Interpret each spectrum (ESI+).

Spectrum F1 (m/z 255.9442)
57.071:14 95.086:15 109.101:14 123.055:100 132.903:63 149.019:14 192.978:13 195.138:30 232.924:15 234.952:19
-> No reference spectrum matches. Formula: undetermined. Observed at 10.2 min.

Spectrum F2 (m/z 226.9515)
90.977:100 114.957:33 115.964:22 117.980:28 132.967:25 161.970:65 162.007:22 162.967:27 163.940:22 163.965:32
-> Reads as inorganic or metal-containing ion. (p = 0.80). Observed at 10.5 min.

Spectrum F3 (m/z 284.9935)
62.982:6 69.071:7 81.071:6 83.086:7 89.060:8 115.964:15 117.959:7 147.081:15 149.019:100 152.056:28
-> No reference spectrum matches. Formula: undetermined. Small ions: 83.086 C6H11+. Observed at 10.8 min.

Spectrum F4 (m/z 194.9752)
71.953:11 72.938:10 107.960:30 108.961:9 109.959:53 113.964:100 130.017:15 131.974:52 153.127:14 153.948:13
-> Reads as inorganic or metal-containing ion. (p = 0.80). Observed at 10.8 min.

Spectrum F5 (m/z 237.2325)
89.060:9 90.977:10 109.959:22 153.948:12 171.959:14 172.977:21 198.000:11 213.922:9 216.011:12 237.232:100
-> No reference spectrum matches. Formula: undetermined. Observed at 10.4 min.

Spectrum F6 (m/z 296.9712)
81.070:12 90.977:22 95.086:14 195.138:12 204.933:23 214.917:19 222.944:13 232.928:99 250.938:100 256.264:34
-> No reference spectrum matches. Formula: undetermined. Small ions: 95.086 C7H11+, 81.070 C6H9+. Observed at 10.2 min.

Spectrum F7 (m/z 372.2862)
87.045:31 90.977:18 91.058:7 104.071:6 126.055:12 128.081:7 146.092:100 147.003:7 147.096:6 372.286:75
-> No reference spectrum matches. Candidate ion formulas, none certain: C19H38N3O4+ 0.43. Small ions: 146.092 C5H12N3O2+, 126.055 C6H8NO2+, 104.071 C4H10NO2+, 87.045 C4H7O2+. Observed at 10.4 min.

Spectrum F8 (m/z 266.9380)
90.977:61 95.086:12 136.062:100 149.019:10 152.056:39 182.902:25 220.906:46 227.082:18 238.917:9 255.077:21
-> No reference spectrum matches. Formula: undetermined. Observed at 10.8 min.

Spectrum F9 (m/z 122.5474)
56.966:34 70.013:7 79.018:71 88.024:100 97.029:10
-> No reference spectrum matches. Formula: undetermined. Observed at 10.4 min.

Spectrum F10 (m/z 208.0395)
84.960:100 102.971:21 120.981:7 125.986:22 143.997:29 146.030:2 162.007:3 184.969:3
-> Probably not a sample metabolite as such: calcium adduct ion, CaC7H10N3O2+. (p = 0.80). Observed at 10.6 min.

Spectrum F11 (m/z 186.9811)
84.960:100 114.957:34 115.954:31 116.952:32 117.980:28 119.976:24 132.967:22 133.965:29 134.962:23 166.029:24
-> Reads as inorganic or metal-containing ion. (p = 0.80). Observed at 10.7 min.

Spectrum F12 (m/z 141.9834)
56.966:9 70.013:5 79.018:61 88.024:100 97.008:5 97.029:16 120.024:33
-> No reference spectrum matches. Formula: undetermined. Small ions: 79.018 C5H3O+. Observed at 10.6 min.

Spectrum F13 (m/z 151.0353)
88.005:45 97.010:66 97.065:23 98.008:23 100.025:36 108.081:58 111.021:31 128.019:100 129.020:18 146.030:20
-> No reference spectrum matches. Formula: undetermined. Observed at 10.6 min.

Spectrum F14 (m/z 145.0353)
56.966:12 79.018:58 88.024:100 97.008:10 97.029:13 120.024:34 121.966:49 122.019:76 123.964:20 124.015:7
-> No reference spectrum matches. Formula: undetermined. Observed at 10.2 min.

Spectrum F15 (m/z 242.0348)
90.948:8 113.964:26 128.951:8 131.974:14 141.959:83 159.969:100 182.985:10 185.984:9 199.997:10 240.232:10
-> Reads as inorganic or metal-containing ion. (p = 0.80). Observed at 10.5 min.

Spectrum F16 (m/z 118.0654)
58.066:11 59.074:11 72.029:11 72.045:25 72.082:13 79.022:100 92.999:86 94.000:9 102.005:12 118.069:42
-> Ion formula probably C8H8N+. The call may need more than this one scan. Much of the strong signal is not assigned to this ion. Observed at 10.3 min.

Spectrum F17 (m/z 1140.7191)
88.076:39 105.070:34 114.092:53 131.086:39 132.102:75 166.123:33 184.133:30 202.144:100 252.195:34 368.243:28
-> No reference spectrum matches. Formula: undetermined. Small ions: 166.123 C10H16NO+, 132.102 C6H14NO2+, 131.086 C10H11+, 114.092 C6H12NO+, 105.070 C8H9+, 88.076 C4H10NO+. Observed at 10.8 min.

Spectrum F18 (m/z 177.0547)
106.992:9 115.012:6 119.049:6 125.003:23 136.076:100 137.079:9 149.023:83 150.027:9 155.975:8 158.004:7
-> Ion formula probably C10H9O3+. Observed at 10.6 min.

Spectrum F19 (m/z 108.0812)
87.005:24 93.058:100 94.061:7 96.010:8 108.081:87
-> Tentatively N-Methylaniline, CNc1ccccc1 (C7H9N, [M+H]+). Class: Organonitrogen compounds. (p = 0.58). Observed at 10.5 min.
Possible structures for C7H9N [M+H]+ (probability): N-Methylaniline, CNc1ccccc1: 58% | other: 42%
Fragment ions: 93.058: C6H7N+• | 108.081: C7H10N+ precursor

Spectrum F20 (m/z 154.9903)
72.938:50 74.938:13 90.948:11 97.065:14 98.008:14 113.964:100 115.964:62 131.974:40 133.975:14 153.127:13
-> Reads as inorganic or metal-containing ion. (p = 0.80). Observed at 10.8 min.

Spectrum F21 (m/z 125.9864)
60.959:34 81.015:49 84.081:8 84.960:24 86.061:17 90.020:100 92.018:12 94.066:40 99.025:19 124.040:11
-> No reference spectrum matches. Formula: undetermined. Observed at 10.8 min.

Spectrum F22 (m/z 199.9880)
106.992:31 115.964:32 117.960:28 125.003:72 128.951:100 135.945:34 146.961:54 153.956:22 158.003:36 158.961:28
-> Probably not a sample metabolite as such: iron adduct ion, FeC5H8N2O3+. (p = 0.95). Observed at 10.8 min.

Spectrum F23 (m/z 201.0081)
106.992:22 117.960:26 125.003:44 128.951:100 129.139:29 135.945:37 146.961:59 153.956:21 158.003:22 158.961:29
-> Probably not a sample metabolite as such: iron adduct ion, FeC6H11NO3+. (p = 0.96). Observed at 10.5 min.

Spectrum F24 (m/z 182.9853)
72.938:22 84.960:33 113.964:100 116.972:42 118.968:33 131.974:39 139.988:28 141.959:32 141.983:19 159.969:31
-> Reads as inorganic or metal-containing ion. (p = 0.65). Observed at 10.6 min.

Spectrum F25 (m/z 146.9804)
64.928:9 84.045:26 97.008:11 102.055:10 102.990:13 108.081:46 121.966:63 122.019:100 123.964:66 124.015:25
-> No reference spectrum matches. Formula: undetermined. Losses from the precursor: CO2 to 102.990. Observed at 10.7 min.

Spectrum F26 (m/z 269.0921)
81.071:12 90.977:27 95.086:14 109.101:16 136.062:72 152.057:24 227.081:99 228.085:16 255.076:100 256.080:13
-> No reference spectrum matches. Formula: undetermined. Losses from the precursor: C2H2O to 227.081. Small ions: 136.062 C5H6N5+, 109.101 C8H13+. Possible markers: 136.062 (protonated adenine). Observed at 10.5 min.

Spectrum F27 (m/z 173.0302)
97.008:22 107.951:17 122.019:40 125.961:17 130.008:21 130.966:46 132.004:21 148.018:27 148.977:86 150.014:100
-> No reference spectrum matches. Formula: undetermined. Observed at 10.5 min.

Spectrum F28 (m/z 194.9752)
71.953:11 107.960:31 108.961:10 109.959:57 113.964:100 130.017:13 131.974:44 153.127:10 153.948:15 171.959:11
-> Reads as inorganic or metal-containing ion. (p = 0.80). Observed at 10.2 min.

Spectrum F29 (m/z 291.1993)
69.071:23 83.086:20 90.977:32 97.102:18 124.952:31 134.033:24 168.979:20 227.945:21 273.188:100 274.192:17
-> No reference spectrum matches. Formula: undetermined. Losses from the precursor: H2O to 273.188. Small ions: 97.102 C7H13+, 83.086 C6H11+. Observed at 10.3 min.

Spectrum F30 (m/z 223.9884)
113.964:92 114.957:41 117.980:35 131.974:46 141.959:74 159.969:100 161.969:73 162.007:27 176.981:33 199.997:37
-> Reads as inorganic or metal-containing ion. (p = 0.80). Observed at 10.6 min.

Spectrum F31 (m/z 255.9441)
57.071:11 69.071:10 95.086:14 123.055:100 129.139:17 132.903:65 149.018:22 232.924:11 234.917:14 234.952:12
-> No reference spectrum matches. Formula: undetermined. Observed at 10.6 min.

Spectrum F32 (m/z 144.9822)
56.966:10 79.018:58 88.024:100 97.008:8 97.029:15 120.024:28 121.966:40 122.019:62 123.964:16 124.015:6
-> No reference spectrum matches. Formula: undetermined. Observed at 10.4 min.

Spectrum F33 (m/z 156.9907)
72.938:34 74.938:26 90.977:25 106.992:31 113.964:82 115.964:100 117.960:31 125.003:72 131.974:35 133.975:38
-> Reads as inorganic or metal-containing ion. (p = 0.80). Observed at 10.4 min.

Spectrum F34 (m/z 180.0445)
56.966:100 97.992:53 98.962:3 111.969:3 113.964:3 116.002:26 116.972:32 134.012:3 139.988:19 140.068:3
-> Probably not a sample metabolite as such: calcium adduct ion, CaC6H10N3O+. (p = 0.94). Observed at 10.8 min.

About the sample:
Source: Streptomyces nojiriensis
Instrument: Q Exactive HF
Study design: Test upload of LC-MS data from Streptomyces nojiriensis, strain JCM3382, with three runs that appear to be replicates.
Strain: JCM3382
Data set: Test upload 20210730 test Data set
Keywords: none
Accession: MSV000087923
